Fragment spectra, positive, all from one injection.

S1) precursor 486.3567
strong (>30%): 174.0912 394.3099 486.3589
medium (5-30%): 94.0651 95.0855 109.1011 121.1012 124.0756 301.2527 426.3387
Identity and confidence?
Likely formula C30H47NO4 ([M+H]+, ion C30H48NO4+). Confidence 0.71. Retention 6.1 min.
Peak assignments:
  94.0651: C6H8N+
  95.0855: C7H11+
  109.1011: C8H13+
  124.0756: C7H10NO+
  174.0912: C11H12NO+
  301.2527: C21H33O+
  394.3099: C27H40NO+ loss of C3H8O3
  486.3589: C30H48NO4+ (precursor)

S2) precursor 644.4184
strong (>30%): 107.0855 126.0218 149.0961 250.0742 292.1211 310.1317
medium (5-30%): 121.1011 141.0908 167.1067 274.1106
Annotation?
Low-mass fragments fit 167.1067 C10H15O2+, 149.0961 C10H13O+, 141.0908 C8H13O2+, 107.0855 C8H11+. Ranked ion formulas (unconfirmed): C34H62NO8S+ 0.14. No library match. Retention 6.8 min.

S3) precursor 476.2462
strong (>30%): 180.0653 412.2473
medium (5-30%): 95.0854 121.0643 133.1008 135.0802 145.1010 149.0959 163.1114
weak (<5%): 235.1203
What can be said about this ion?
Ranked ion formulas (unconfirmed): C26H38NO5S+ 0.65. Top candidate: [M+H]+ of C26H37NO5S. If C26H38NO5S+: peaks explained: 412.2473 C25H34NO4+, 180.0653 C9H10NO3+, 163.1114 C11H15O+, 149.0959 C10H13O+, 145.1010 C11H13+, 135.0802 C9H11O+, 121.0643 C8H9O+, 95.0854 C7H11+. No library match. Retention 5.1 min.

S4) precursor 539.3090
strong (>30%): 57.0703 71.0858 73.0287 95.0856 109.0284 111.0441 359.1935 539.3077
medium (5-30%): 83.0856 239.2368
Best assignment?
Best ion formula, uncertain: C24H48N2O9P+. Another ion of the same compound would help confirm this. Confidence 0.64. Retention 5.9 min.
Peak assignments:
  57.0703: C4H9+
  71.0858: C5H11+
  73.0287: C3H5O2+
  83.0856: C6H11+
  95.0856: C7H11+
  109.0284: C6H5O2+
  111.0441: C6H7O2+
  239.2368: C16H31O+
  359.1935: C13H32N2O7P+
  539.3077: C24H48N2O9P+ (precursor)

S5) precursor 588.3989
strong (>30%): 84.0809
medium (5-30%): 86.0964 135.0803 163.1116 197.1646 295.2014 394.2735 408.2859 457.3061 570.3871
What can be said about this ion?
Low-mass fragments fit 163.1116 C11H15O+, 135.0803 C9H11O+, 86.0964 C5H12N+, 84.0809 C5H10N+. Possible markers: 86.0964 (leucine or isoleucine immonium), 84.0809 (lysine or pipecolate immonium). Ranked ion formulas (unconfirmed): C33H54N3O6+ 0.18. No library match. Retention 5.1 min.

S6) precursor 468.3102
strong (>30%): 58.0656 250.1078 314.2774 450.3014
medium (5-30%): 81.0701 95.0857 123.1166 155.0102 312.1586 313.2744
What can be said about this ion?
Ion formula C29H42NO4+; adduct and structure open. This scan alone may not settle the call. Confidence 0.97. Retention 6.3 min.
Peak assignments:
  58.0656: C3H8N+
  81.0701: C6H9+
  95.0857: C7H11+
  250.1078: C13H16NO4+
  312.1586: C19H22NO3+
  313.2744: C19H37O3+
  450.3014: C29H40NO3+ loss of H2O

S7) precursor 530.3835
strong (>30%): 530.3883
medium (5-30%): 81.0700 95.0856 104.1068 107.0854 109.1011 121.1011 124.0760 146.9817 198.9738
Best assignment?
Low-mass fragments fit 124.0760 C7H10NO+, 109.1011 C8H13+, 107.0854 C8H11+, 104.1068 C5H14NO+, 95.0856 C7H11+, 81.0700 C6H9+. Possible markers: 104.1068 (choline). No confident formula. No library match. Retention 6.1 min.

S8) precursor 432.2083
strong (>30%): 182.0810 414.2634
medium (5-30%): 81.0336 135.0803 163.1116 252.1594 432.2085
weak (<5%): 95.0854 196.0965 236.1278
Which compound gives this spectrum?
Low-mass fragments fit 163.1116 C11H15O+, 135.0803 C9H11O+, 81.0336 C5H5O+. No confident formula. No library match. Retention 5.1 min.

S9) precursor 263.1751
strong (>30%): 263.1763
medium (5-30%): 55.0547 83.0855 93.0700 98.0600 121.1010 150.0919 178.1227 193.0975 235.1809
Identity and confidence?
Best ion formula, uncertain: C15H23N2O2+. Confidence 0.68. Retention 5.3 min.
Peak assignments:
  55.0547: C4H7+
  83.0855: C6H11+
  93.0700: C7H9+
  98.0600: C5H8NO+
  150.0919: C9H12NO+
  178.1227: C11H16NO+ loss of C4H7NO
  193.0975: C10H13N2O2+ loss of C5H10
  235.1809: C14H23N2O+ loss of CO
  263.1763: C15H23N2O2+ (precursor)

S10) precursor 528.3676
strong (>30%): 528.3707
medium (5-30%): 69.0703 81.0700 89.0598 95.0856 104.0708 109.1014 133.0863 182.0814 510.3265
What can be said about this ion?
Best ion formula, uncertain: C32H50NO5+. Confidence 0.61. Retention 6.3 min.
Ranked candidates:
  ganoderic acid T-Q, CC(=O)OC1CC(C(C)CCC=C(C)C(=O)O)C2(C)CC=C3C(=CCC4C(C)(C)C(=O)CCC34C)C12C as [M+NH4]+ 0.06
  CC(C)CCCC(C)C1CCC2C3CC=C4CC(OC(=O)ON5C(=O)CCC5=O)CCC4(C)C3CCC12C as [M+H]+ 0.06
  not listed 0.88
Peak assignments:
  69.0703: C5H9+
  81.0700: C6H9+
  95.0856: C7H11+
  104.0708: C4H10NO2+
  109.1014: C8H13+
  182.0814: C9H12NO3+
  528.3707: C32H50NO5+ (precursor)

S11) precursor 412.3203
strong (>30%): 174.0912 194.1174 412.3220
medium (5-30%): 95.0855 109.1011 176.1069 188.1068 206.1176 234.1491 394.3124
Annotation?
Best ion formula, uncertain: C27H42NO2+. Confidence 0.76. Retention 6.8 min.
Peak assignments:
  95.0855: C7H11+
  109.1011: C8H13+
  174.0912: C11H12NO+
  176.1069: C11H14NO+
  188.1068: C12H14NO+
  194.1174: C11H16NO2+
  206.1176: C12H16NO2+
  234.1491: C14H20NO2+
  412.3220: C27H42NO2+ (precursor)

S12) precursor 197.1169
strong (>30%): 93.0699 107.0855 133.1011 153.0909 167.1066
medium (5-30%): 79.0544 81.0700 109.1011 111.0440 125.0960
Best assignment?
Tentatively Loliolide, CC1(C)CC(O)CC2(C)OC(=O)C=C12 or a related isomer (C11H16O3, [M+H]+). Confidence 0.62. Retention 5.4 min.
Ranked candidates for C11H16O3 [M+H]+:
  Loliolide, CC1(C)CC(O)CC2(C)OC(=O)C=C12 0.35
  9-ethyl-8-hydroxy-4-oxatricyclo[5.2.1.02,6]decan-3-one, CCC1C(O)C2CC1C1C(=O)OCC21 0.05
  8-ethyl-9-hydroxy-4-oxatricyclo[5.2.1.02,6]decan-3-one, CCC1C(O)C2CC1C1COC(=O)C21 0.04
  8-hydroxy-5,5-dimethyl-4-oxatricyclo[5.2.1.02,6]decan-3-one, CC1(C)OC(=O)C2C3CC(O)C(C3)C21 0.04
  not listed 0.52
Peak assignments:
  79.0544: C6H7+
  81.0700: C6H9+
  93.0699: C7H9+
  107.0855: C8H11+ loss of C3H6O3
  109.1011: C8H13+ loss of C3H4O3
  111.0440: C6H7O2+ loss of C5H10O
  125.0960: C8H13O+ loss of C3H4O2
  153.0909: C9H13O2+ loss of C2H4O
  167.1066: C10H15O2+ loss of CH2O

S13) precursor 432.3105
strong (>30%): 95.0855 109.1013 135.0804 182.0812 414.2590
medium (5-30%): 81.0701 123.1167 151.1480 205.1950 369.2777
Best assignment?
Ion formula C26H42NO4+; adduct and structure open. Confidence 0.98. Retention 6.1 min.
Peak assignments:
  81.0701: C6H9+
  95.0855: C7H11+
  109.1013: C8H13+
  135.0804: C9H11O+
  151.1480: C11H19+
  182.0812: C9H12NO3+
  205.1950: C15H25+
  369.2777: C25H37O2+ loss of CH5NO2

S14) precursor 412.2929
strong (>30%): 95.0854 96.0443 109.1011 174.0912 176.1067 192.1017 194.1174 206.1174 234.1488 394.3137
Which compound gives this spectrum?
Best ion formula, uncertain: C27H39O3+. The selected precursor is its M+1 isotope peak. Retention 6.8 min.

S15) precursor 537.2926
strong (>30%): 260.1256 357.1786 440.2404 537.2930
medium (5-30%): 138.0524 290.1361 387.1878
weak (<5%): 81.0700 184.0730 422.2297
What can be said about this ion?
Best ion formula, uncertain: C24H46N2O9P+. Another ion of the same compound would help confirm this. Confidence 0.60. Retention 5.6 min.
Peak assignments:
  260.1256: C8H23NO6P+
  290.1361: C9H25NO7P+
  357.1786: C13H30N2O7P+
  422.2297: C19H37NO7P+
  440.2404: C19H39NO8P+ loss of C5H7NO
  537.2930: C24H46N2O9P+ (precursor)

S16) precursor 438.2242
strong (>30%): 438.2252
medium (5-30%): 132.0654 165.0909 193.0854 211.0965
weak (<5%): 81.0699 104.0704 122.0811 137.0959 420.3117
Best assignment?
Low-mass fragments fit 137.0959 C9H13O+, 132.0654 C5H10NO3+, 122.0811 C4H12NO3+, 104.0704 C4H10NO2+, 81.0699 C6H9+. Ranked ion formulas (unconfirmed): C19H37NO8P+ 0.09. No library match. Retention 5.8 min.

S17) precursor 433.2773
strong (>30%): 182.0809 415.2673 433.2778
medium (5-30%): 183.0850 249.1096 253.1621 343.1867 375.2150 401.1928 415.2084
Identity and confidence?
Mass differences fit H2O to 415.2673. No confident formula. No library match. Retention 5.0 min.

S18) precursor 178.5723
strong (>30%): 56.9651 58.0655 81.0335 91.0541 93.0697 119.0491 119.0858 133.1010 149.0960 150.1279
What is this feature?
No confident formula. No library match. Retention 5.2 min.

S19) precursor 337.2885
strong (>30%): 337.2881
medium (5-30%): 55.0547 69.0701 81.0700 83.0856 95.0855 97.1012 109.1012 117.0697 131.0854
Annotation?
Best ion formula, uncertain: C25H37+. Confidence 0.65. Retention 6.9 min.
Peak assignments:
  55.0547: C4H7+
  69.0701: C5H9+
  81.0700: C6H9+
  83.0856: C6H11+
  95.0855: C7H11+
  97.1012: C7H13+
  109.1012: C8H13+
  117.0697: C9H9+
  131.0854: C10H11+
  337.2881: C25H37+ (precursor)

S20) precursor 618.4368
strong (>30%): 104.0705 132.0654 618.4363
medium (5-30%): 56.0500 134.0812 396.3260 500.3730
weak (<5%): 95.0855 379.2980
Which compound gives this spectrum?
Ranked ion formulas (unconfirmed): C36H60NO7+ 0.61. If C36H60NO7+: peaks explained: 500.3730 C31H50NO4+, 396.3260 C27H42NO+, 134.0812 C5H12NO3+, 132.0654 C5H10NO3+, 104.0705 C4H10NO2+, 56.0500 C3H6N+. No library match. Retention 6.8 min.

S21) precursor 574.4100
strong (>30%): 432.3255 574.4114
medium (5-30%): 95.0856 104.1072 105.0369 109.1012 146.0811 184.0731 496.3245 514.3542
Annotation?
Low-mass fragments fit 146.0811 C6H12NO3+, 109.1012 C8H13+, 104.1072 C5H14NO+, 95.0856 C7H11+. Possible markers: 104.1072 (choline). No confident formula. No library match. Retention 6.7 min.

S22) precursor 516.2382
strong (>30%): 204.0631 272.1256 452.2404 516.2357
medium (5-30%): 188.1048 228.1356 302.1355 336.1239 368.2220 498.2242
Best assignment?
Ranked ion formulas (unconfirmed): C26H39NNaO6S+ 0.28. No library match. Retention 5.1 min.

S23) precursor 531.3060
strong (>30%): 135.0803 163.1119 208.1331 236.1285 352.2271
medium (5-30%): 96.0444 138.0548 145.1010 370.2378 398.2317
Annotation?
Best ion formula, uncertain: C29H43N2O7+. Confidence 0.81. Retention 5.3 min.
Peak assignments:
  96.0444: C5H6NO+
  135.0803: C9H11O+
  138.0548: C7H8NO2+
  145.1010: C11H13+
  163.1119: C11H15O+
  208.1331: C12H18NO2+
  236.1285: C13H18NO3+
  352.2271: C23H30NO2+
  370.2378: C23H32NO3+
  398.2317: C24H32NO4+

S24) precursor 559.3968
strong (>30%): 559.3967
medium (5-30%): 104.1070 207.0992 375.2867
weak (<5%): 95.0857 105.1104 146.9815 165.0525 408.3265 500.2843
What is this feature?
Best ion formula, uncertain: C32H56NaO6+. Another ion of the same compound would help confirm this. Confidence 0.57. Retention 6.8 min.
Peak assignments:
  95.0857: C7H11+
  165.0525: C7H10NaO3+
  207.0992: C10H16NaO3+
  375.2867: C22H40NaO3+
  559.3967: C32H56NaO6+ (precursor)

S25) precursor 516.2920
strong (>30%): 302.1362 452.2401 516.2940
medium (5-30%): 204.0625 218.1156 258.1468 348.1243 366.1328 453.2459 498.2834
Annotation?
Ranked ion formulas (unconfirmed): C27H43NNaO7+ 0.12. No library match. Retention 5.1 min.

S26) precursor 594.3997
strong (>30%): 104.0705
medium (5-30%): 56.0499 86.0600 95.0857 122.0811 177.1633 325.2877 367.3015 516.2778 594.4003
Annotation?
Best ion formula, uncertain: C33H56NO8+. Confidence 0.54. Retention 5.7 min.
Ranked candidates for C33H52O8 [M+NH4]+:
  calcidiol 3-O-(beta-glucuronide), C=C1CCC(OC2OC(C(=O)O)C(O)C(O)C2O)CC1=CC=C1CCCC2(C)C1CCC2C(C)CCCC(C)(C)O 0.18
  calcidiol 25-O-(beta-glucuronide), C=C1CCC(O)CC1=CC=C1CCCC2(C)C1CCC2C(C)CCCC(C)(C)OC1OC(C(=O)O)C(O)C(O)C1O 0.08
  not listed 0.74
Peak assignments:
  56.0499: C3H6N+
  86.0600: C4H8NO+
  95.0857: C7H11+
  104.0705: C4H10NO2+
  122.0811: C4H12NO3+
  177.1633: C13H21+
  594.4003: C33H56NO8+ (precursor)

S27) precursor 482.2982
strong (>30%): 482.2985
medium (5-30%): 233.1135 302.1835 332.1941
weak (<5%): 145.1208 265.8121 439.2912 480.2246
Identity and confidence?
Best ion formula, uncertain: C26H41N3NaO4+. Another ion of the same compound would help confirm this. Confidence 0.86. Retention 5.2 min.
Peak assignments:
  233.1135: C10H16N3NaO2+•
  302.1835: C15H25N3NaO2+
  332.1941: C16H27N3NaO3+
  482.2985: C26H41N3NaO4+ (precursor)

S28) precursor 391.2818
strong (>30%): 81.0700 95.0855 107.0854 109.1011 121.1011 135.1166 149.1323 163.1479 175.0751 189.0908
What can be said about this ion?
Tentatively delta-Undecalactone, CCCCCCC1CCCC(=O)O1 or a related isomer (C11H20O2, [2M+Na]+). Another ion of the same compound would help confirm this. Confidence 0.55. Retention 6.9 min.
Peak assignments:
  81.0700: C6H9+
  95.0855: C7H11+
  107.0854: C8H11+
  109.1011: C8H13+
  149.1323: C11H17+
  163.1479: C12H19+

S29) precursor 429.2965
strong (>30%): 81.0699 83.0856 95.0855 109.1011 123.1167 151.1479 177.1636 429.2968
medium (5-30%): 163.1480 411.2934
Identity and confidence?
Best ion formula, uncertain: C25H42NaO4+. Another ion of the same compound would help confirm this. Confidence 0.76. Retention 6.6 min.
Peak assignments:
  81.0699: C6H9+
  83.0856: C6H11+
  95.0855: C7H11+
  109.1011: C8H13+
  151.1479: C11H19+
  163.1480: C12H19+
  177.1636: C13H21+
  429.2968: C25H42NaO4+ (precursor)

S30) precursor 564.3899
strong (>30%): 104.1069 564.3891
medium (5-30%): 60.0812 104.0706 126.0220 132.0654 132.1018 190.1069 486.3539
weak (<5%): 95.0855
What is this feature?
Best ion formula, uncertain: C32H54NO7+. Confidence 0.65. Retention 6.6 min.
Peak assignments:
  60.0812: C3H10N+
  95.0855: C7H11+
  104.0706: C4H10NO2+
  104.1069: C5H14NO+
  132.0654: C5H10NO3+
  132.1018: C6H14NO2+
  190.1069: C8H16NO4+
  564.3891: C32H54NO7+ (precursor)

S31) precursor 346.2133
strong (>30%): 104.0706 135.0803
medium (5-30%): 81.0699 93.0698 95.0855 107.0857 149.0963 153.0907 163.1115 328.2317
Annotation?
Low-mass fragments fit 163.1115 C11H15O+, 149.0963 C10H13O+, 135.0803 C9H11O+, 107.0857 C8H11+, 104.0706 C4H10NO2+, 95.0855 C7H11+, 93.0698 C7H9+, 81.0699 C6H9+. No confident formula. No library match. Retention 6.1 min.

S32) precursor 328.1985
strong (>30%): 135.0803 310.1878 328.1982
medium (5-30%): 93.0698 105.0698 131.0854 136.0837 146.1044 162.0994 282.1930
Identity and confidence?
Best ion formula, uncertain: C21H27O3+. The selected precursor is its M+1 isotope peak. Confidence 0.89. Retention 5.7 min.

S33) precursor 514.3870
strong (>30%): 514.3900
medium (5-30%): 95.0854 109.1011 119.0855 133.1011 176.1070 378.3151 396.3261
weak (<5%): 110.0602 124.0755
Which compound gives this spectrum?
Low-mass fragments fit 124.0755 C7H10NO+, 119.0855 C9H11+, 110.0602 C6H8NO+, 109.1011 C8H13+, 95.0854 C7H11+. No confident formula. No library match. Retention 6.6 min.

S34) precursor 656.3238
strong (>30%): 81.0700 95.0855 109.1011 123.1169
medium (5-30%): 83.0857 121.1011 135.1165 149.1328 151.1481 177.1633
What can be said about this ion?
Low-mass fragments fit 151.1481 C11H19+, 149.1328 C11H17+, 109.1011 C8H13+, 95.0855 C7H11+, 83.0857 C6H11+, 81.0700 C6H9+. No confident formula. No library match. Retention 6.1 min.

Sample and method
Source given for the study: environmental samples
Acquired on: Q Exactive
Study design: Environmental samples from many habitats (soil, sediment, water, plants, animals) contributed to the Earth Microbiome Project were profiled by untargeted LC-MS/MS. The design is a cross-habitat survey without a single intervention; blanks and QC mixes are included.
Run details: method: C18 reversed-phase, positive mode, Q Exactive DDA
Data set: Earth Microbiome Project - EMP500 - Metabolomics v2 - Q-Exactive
